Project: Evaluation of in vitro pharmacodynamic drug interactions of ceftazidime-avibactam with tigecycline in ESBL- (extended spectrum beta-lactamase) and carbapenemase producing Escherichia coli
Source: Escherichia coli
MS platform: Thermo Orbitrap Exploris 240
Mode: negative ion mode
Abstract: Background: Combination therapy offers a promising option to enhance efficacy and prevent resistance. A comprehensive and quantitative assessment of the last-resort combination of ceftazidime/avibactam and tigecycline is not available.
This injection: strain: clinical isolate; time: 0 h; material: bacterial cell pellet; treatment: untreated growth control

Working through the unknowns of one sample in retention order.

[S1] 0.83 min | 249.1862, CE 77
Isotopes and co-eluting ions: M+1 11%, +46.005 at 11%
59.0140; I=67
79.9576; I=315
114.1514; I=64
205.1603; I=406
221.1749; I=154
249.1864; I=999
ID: Main product ions: 205.1603 C14H21O-, 59.0140 C2H3O2-. C16H25O2-; most likely C16H26O2 as [M-H]-. No structure assigned.

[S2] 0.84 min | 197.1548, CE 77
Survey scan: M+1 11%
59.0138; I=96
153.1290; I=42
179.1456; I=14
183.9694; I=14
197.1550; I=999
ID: Main product ions: 153.1290 C10H17O-, 59.0138 C2H3O2-. C12H21O2-; most likely C12H22O2 as [M-H]-. No structure assigned.

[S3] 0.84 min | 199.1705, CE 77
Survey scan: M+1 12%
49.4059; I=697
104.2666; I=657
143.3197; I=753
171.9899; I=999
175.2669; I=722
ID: Ion formula C12H23O2-; adduct and structure open. This scan alone may not settle the call. Much of the strong signal is not assigned to this ion.

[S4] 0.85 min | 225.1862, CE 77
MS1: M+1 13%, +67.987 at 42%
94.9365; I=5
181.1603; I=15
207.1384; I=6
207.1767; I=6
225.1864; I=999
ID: Losses from the precursor: H2O to 207.1767. Ion formula C14H25O2-; adduct and structure open. May be an in-source fragment.

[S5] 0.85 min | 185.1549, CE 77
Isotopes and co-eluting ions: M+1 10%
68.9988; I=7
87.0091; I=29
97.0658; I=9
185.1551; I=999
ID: C11H21O2-; most likely C11H22O2 as [M-H]-. No structure assigned.

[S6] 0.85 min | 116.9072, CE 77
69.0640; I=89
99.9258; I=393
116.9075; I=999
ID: Ion formula CCl3-; adduct and structure open. This scan alone may not settle the call.

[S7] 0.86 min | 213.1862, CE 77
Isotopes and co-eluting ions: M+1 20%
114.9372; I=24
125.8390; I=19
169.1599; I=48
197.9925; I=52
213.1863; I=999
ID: C13H25O2-; most likely C13H26O2 as [M-H]-. No structure assigned.

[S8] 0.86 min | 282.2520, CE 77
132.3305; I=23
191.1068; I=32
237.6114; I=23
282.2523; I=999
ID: Best ion formula, uncertain: C18H33O2-. What was isolated is the M+1 isotope of that ion.

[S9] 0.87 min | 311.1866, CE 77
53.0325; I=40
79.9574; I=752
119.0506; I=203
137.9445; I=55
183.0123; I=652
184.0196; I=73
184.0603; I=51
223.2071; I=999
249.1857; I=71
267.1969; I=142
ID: C17H27O5-; most likely C17H28O5 as [M-H]-. No structure assigned. The spectrum may be mixed.

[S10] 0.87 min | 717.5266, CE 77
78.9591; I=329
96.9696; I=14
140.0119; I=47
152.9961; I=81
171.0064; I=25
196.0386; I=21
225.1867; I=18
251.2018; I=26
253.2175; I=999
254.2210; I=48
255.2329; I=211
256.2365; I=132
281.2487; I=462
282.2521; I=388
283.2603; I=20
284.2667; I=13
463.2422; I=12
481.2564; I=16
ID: A weak lead: PE 34:1, C39H76NO8P, [M-H]-. What was isolated is the M+1 isotope of that ion. The spectrum may be mixed.

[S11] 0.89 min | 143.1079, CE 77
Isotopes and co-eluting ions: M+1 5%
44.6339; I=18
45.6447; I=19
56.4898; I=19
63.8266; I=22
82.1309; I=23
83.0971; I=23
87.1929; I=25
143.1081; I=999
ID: Best ion formula, uncertain: C8H15O2-. This scan alone may not settle the call.

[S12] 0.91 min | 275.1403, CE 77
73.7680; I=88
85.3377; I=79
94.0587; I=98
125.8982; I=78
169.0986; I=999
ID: Tentatively Cyclo(Tyr-Leu), CC(C)CC1NC(=O)C(Cc2ccc(O)cc2)NC1=O or a related isomer (C15H20N2O3, [M-H]-).
Chance of each structure for C15H20N2O3 [M-H]-: Cyclo(Tyr-Leu), CC(C)CC1NC(=O)C(Cc2ccc(O)cc2)NC1=O (0.42); none of these (0.58)

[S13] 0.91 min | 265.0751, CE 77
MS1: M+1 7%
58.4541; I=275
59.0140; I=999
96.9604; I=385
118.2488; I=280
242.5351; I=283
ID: Best ion formula, uncertain: C10H17O6S-. This scan alone may not settle the call.

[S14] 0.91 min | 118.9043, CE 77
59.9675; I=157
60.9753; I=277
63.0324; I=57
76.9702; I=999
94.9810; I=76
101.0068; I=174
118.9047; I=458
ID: Reads as inorganic or metal-containing ion.

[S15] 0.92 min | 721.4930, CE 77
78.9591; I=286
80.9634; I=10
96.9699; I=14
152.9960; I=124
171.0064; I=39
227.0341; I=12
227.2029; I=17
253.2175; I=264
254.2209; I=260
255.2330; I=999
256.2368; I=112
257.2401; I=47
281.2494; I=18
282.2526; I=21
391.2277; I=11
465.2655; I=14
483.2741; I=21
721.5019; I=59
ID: Best ion formula, uncertain: C38H72O10P-.

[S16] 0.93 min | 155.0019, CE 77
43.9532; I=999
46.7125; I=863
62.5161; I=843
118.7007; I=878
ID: Best ion formula, uncertain: C3H7O5S-. This scan alone may not settle the call. Much of the strong signal is not assigned to this ion.

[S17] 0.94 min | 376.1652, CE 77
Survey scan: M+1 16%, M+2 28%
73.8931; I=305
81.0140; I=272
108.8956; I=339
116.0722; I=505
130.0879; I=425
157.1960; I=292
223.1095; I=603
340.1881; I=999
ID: Losses from the precursor: HCl to 340.1881. Best ion formula, uncertain: C16H27ClN3O5-.
Chance of each structure for C16H27N3O5 [M+Cl]-: CCC(C)C(NC(=O)C1CCC(=O)N1)C(=O)NC(C(=O)O)C(C)C (in silico) (0.10); CC(C)CC(NC(=O)C1CCC(=O)N1)C(=O)NC(C(=O)O)C(C)C (in silico) (0.03); none of these (0.87)

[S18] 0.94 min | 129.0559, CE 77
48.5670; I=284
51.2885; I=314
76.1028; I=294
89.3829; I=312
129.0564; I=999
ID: Ion formula C6H9O3-; adduct and structure open. This scan alone may not settle the call.

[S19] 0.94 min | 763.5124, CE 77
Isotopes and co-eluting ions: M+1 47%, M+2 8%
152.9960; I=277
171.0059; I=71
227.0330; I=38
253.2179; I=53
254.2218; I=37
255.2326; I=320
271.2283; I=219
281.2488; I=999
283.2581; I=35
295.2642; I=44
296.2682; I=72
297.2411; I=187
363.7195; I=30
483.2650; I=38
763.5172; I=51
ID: Main product ions: 281.2488 C18H33O2-, 271.2283 C16H31O3-, 255.2326 C16H31O2-, 152.9960 C3H6O5P-. Best ion formula, uncertain: C40H76O11P-.

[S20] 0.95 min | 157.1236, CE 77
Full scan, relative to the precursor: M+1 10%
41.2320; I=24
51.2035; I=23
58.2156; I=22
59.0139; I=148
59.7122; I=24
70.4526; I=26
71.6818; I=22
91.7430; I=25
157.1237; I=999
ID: Ion formula C9H17O2-; adduct and structure open. This scan alone may not settle the call.

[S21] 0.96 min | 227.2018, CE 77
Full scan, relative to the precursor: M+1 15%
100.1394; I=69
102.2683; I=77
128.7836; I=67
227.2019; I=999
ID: Best ion formula, uncertain: C14H27O2-. This scan alone may not settle the call.

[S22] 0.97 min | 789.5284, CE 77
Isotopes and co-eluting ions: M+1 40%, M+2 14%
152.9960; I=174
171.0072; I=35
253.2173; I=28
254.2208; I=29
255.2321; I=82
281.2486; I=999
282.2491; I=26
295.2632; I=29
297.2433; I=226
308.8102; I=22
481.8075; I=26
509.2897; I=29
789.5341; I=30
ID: Fragment formulas: 297.2433 C18H33O3-, 281.2486 C18H33O2-, 152.9960 C3H6O5P-. C42H78O11P-; most likely C42H79O11P as [M-H]-. No structure assigned. Class: Glycerophospholipids.

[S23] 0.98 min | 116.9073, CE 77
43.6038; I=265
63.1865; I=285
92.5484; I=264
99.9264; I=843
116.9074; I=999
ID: Ion formula CCl3-; adduct and structure open. This scan alone may not settle the call.

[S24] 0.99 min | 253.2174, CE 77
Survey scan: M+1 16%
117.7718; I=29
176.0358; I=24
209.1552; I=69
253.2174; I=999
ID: C16H29O2-; most likely C16H30O2 as [M-H]-. No structure assigned. This scan alone may not settle the call.

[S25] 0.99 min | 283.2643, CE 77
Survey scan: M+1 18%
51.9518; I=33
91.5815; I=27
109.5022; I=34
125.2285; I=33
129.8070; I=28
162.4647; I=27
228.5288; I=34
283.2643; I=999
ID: Ion formula C18H35O2-; adduct and structure open. This scan alone may not settle the call.
